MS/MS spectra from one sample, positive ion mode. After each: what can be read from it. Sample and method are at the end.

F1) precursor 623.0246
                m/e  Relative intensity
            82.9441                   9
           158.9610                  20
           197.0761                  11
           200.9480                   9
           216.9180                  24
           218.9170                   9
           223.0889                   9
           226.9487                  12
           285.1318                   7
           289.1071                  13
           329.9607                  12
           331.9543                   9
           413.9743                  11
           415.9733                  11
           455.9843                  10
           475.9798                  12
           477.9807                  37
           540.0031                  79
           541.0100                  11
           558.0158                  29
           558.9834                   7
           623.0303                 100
Reads as inorganic or metal-containing ion. A better scan would help confirm this. Elutes at 12.7 min.

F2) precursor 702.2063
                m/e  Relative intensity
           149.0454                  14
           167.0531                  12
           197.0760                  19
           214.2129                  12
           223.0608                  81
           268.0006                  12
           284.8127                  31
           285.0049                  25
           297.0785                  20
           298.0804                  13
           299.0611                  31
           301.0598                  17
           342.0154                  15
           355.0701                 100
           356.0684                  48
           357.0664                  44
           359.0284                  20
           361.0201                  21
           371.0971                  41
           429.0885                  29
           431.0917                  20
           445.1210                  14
Reads as siloxane background ion. A better scan would help confirm this. Elutes at 10.0 min.

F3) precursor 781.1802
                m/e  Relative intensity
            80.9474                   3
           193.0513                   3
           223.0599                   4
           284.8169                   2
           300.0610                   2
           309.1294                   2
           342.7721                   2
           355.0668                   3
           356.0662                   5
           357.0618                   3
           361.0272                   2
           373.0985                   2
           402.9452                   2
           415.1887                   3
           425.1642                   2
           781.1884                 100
Reads as siloxane background ion. A better scan would help confirm this. Elutes at 10.6 min.

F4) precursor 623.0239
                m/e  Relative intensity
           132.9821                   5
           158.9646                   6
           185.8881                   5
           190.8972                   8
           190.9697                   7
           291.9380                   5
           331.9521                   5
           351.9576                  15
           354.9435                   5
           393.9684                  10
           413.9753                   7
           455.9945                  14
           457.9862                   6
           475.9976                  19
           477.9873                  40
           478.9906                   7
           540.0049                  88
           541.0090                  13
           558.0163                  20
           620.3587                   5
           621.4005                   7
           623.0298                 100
Reads as inorganic or metal-containing ion. Elutes at 11.1 min.

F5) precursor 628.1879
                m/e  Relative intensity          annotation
           184.8840                  14
           197.0741                  13
           209.0750                  17
           223.0611                  67         C11H11O5+
           224.0646                  25
           225.0437                  48
           228.0484                  15         C9H10NO6+
           267.0017                  26
           284.8116                  14
           285.0082                  38          C7H9O12+
           285.9975                  22
           299.0586                  34         C9H15O11+
           300.0618                  21
           341.0147                  16         C13H9O11+
           355.0680                 100
           356.0702                  14
           357.0663                  42        C11H17O13+
           359.0234                  26        C13H11O12+
           360.0184                  16       C12H10NO12+
           371.0988                  40        C16H19O10+
           373.0778                  13        C15H17O11+
           625.3220                  14
Best ion formula, uncertain: C27H34NO16+. Elutes at 9.4 min.

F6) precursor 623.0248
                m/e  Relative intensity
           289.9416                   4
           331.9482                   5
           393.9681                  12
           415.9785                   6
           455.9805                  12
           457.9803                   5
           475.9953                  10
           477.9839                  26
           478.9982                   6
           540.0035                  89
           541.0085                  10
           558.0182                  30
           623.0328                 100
Reads as inorganic or metal-containing ion. Elutes at 10.1 min.

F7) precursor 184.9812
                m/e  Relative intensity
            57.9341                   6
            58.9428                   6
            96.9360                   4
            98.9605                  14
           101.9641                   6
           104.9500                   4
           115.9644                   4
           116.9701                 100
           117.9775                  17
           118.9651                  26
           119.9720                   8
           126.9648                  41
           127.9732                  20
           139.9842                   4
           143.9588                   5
Reads as inorganic or metal-containing ion. Elutes at 10.9 min.

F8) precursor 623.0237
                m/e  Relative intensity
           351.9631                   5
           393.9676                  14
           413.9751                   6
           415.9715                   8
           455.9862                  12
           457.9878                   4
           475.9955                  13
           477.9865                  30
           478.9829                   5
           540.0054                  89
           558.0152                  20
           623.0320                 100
Reads as inorganic or metal-containing ion. Elutes at 9.5 min.

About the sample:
Species: Homo sapiens
MS platform: maXis
Study design: Stool and serum metabolomes of patients with inflammatory bowel disease (Crohn's disease, ulcerative colitis) and healthy controls were profiled by untargeted LC-MS/MS. The design compares disease groups and sample types to find molecular signatures of Crohn's disease location and severity.
Run details: material: feces; clinical group: Crohn's disease
Dataset: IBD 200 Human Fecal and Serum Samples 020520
